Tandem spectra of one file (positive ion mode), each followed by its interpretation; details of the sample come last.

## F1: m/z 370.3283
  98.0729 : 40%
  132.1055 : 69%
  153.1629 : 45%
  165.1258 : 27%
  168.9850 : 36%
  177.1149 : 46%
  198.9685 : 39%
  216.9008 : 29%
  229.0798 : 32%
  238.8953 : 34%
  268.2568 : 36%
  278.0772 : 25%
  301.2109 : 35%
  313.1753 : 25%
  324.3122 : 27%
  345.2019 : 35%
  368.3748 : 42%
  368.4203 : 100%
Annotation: Tentative composition C22H44NO3+. A better scan would help confirm this. Much of the strong signal is not assigned to this ion. Eluted at 7.8 min.

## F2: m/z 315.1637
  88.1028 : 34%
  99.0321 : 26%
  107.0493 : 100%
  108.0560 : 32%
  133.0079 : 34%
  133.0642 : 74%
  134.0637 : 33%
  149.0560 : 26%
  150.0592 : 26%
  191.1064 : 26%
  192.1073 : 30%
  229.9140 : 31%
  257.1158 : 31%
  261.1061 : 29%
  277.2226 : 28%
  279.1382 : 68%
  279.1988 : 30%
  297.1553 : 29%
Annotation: Tentative composition C12H27O9+. Possibly formed in the source. Much of the strong signal is not assigned to this ion. Eluted at 3.3 min.

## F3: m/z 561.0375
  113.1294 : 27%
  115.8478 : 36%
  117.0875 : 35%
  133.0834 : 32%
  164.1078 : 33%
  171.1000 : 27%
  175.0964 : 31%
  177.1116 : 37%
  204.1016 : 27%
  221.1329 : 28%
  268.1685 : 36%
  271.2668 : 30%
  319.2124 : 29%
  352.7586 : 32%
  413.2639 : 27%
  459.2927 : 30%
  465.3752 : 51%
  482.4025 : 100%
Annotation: Small ions: 164.1078 C10H14NO+. Eluted at 6.4 min.

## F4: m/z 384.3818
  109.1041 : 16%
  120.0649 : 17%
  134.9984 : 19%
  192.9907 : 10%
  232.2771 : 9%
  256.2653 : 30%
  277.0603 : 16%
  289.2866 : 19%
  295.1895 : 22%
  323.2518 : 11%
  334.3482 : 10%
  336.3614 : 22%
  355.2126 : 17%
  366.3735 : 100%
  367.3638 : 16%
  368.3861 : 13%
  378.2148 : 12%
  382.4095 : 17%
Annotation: Tentative composition C24H50NO2+. Eluted at 7.6 min.

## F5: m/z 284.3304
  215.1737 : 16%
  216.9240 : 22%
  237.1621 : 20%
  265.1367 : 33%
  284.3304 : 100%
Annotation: Tentative composition C19H42N+. Eluted at 7.1 min.

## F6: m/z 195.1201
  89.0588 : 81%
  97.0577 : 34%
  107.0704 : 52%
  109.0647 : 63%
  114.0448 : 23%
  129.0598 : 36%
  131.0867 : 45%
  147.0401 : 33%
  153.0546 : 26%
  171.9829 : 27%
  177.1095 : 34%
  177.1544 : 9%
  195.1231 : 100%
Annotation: Neutral losses: H2O to 177.1095. Small ions: 89.0588 C4H9O2+. Eluted at 2.4 min.

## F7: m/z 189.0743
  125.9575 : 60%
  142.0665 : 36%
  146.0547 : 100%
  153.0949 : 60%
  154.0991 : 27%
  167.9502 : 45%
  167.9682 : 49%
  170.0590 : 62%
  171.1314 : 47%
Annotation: Tentative composition C11H10NO2+. What was isolated is the M+1 isotope of that ion. Eluted at 1.6 min.

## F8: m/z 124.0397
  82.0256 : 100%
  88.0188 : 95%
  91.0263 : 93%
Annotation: Tentative composition C6H6NO2+. Eluted at 2.1 min.

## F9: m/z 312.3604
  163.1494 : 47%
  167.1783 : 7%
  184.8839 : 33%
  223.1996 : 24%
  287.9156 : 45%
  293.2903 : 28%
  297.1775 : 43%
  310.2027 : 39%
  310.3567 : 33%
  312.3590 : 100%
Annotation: Unknown. Eluted at 8.6 min.

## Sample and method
Species: Homo sapiens
Acquired on: maXis
Study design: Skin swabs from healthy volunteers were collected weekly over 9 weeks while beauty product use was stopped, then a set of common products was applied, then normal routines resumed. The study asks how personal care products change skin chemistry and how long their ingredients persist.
Sample: treatment: personal products before study; method: C18 positive ESI, maXis Q-TOF; time: week 0.5; material: skin swab, Foot; clinical group: healthy
Data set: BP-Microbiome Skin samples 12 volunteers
